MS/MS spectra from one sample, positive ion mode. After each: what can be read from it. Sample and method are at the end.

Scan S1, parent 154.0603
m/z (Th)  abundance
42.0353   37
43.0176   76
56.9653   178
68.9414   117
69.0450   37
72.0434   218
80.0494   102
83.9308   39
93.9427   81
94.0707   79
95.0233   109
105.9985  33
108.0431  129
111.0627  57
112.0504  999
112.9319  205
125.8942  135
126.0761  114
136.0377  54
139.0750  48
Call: Tentative composition C6H8N3O2+. The call may need more than this one scan. Eluted at 206 s.
Annotated peaks: m/z 43.0176 C2H3O+; m/z 72.0434 C3H6NO+ (loss of C3H2N2O); m/z 80.0494 C5H6N+ (loss of CH2N2O2); m/z 95.0233 C4H3N2O+ (loss of C2H5NO); m/z 112.0504 C4H6N3O+ (loss of C2H2O)
Chance of each structure for C6H7N3O2 [M+H]+: 0.35 N-(2-oxo-1H-pyrimidin-6-yl)acetamide, CC(=O)Nc1ccnc(=O)[nH]1; 0.65 other

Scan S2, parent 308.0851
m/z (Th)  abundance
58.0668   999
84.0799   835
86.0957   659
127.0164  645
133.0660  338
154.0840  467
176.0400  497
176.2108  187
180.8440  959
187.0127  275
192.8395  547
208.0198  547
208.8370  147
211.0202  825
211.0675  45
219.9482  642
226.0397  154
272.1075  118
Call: Losses from the precursor: HCl to 272.1075. Small ions: 86.0957 C5H12N+, 84.0799 C5H10N+. Commonly read as 86.0957 (leucine or isoleucine immonium), 84.0799 (lysine or pipecolate immonium), though other structures fit. No confident formula. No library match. Eluted at 208 s.

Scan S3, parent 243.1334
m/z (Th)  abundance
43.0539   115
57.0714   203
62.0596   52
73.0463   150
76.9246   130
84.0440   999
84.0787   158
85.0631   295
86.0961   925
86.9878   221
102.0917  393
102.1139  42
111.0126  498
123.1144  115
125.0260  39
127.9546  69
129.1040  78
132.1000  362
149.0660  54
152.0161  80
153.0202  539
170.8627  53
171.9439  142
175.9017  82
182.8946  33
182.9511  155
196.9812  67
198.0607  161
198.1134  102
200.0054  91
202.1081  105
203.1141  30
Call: C11H19N2O4+; most likely C11H18N2O4 as [M+H]+. No structure assigned. Much of the strong signal is not assigned to this ion. Eluted at 212 s.

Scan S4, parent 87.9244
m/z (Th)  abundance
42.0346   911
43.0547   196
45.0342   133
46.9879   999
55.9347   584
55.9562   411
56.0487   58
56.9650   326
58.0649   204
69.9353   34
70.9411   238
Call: Likely inorganic or metal-containing ion. Eluted at 215 s.

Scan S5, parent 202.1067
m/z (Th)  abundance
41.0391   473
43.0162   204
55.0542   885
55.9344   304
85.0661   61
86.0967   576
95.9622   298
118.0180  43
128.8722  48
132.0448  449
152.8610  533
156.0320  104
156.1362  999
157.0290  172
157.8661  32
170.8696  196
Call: Tentative composition C9H16NO4+. Another ion of the same compound would help confirm this. Eluted at 217 s.

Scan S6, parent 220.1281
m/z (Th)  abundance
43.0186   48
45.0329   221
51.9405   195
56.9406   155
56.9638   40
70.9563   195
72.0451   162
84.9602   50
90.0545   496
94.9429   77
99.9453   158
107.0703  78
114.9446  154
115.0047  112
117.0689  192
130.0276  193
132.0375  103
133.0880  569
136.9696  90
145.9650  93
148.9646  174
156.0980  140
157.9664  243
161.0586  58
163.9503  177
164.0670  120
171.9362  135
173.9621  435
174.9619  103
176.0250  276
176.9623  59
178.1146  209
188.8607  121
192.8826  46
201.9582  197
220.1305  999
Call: Small ions: 107.0703 C4H11O3+, 90.0545 C3H8NO2+, 45.0329 C2H5O+. No confident formula. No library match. Eluted at 218 s.

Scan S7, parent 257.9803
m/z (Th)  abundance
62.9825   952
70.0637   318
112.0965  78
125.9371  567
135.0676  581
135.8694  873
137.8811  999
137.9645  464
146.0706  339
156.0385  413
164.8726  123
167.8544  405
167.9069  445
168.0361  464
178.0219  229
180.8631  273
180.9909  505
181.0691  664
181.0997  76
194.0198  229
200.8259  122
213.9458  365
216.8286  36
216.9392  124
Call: Losses from the precursor: C5H8O4 to 125.9371. No confident formula. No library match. Eluted at 224 s.

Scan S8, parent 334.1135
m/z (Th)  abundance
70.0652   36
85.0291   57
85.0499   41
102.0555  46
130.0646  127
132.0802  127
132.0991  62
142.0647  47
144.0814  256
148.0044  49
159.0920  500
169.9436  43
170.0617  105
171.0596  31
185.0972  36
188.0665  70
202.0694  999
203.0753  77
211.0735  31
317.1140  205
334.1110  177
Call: Small ions: 132.0802 C9H10N+, 130.0646 C9H8N+. No confident formula. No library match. Eluted at 225 s.

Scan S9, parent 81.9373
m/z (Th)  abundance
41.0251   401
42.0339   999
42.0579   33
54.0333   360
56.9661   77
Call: No confident formula. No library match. Eluted at 228 s.

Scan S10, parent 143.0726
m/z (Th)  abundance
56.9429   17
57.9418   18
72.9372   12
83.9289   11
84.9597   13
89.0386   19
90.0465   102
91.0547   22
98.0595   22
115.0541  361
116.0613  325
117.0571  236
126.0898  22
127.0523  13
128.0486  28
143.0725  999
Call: Losses from the precursor: HCN to 116.0613. Small ions: 128.0486 C9H6N+, 115.0541 C9H7+, 91.0547 C7H7+, 89.0386 C7H5+. No confident formula. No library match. Eluted at 232 s.

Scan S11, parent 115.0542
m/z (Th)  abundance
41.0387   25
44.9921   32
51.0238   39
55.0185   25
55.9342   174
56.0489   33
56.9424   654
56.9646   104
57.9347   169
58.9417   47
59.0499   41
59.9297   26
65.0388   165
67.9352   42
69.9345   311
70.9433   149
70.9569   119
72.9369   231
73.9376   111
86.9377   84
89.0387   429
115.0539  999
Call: Composition C9H7+; not identified further. May be an in-source fragment. Much of the strong signal is not assigned to this ion. Eluted at 234 s.

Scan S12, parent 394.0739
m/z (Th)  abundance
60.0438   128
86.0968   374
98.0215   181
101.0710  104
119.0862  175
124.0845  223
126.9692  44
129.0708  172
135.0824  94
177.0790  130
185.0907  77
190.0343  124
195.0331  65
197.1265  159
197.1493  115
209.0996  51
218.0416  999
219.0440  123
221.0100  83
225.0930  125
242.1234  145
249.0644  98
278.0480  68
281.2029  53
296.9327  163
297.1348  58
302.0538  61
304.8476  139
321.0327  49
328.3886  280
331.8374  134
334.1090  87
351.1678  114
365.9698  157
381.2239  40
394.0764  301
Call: Losses from the precursor: C6H8O6 to 218.0416. Small ions: 101.0710 C4H9N2O+, 86.0968 C5H12N+, 60.0438 C2H6NO+. Commonly read as 86.0968 (leucine or isoleucine immonium), though other structures fit. No confident formula. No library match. Eluted at 238 s.

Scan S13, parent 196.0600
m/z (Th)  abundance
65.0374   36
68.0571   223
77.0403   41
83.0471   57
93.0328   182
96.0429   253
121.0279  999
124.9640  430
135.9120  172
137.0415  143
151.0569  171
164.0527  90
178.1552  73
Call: Composition C9H10NO4+; not identified further. Eluted at 239 s.

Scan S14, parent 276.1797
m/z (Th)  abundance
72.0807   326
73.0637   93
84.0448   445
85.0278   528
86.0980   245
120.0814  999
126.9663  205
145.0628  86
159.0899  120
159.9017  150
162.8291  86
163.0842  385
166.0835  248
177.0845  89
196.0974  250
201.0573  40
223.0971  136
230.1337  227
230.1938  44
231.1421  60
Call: Small ions: 85.0278 C4H5O2+, 84.0448 C4H6NO+, 72.0807 C4H10N+. Commonly read as 84.0448 (glutamate or glutamine fragment), though other structures fit. No confident formula. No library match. Eluted at 241 s.

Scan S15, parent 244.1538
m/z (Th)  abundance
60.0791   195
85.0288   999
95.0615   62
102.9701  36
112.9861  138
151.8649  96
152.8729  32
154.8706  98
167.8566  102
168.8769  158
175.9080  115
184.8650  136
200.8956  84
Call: Tentative composition C12H22NO4+. Eluted at 242 s.
Annotated peaks: m/z 85.0288 C4H5O2+; m/z 112.9861 C4HO4+

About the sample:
Organism or sample type: Homo sapiens
Instrument: 6545 Q-TOF LC/MS
Sample: method: reversed-phase LC; dose: 5 uL injection
Title: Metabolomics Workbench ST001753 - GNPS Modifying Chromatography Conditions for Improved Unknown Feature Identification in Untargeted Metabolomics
Tags: GNPS
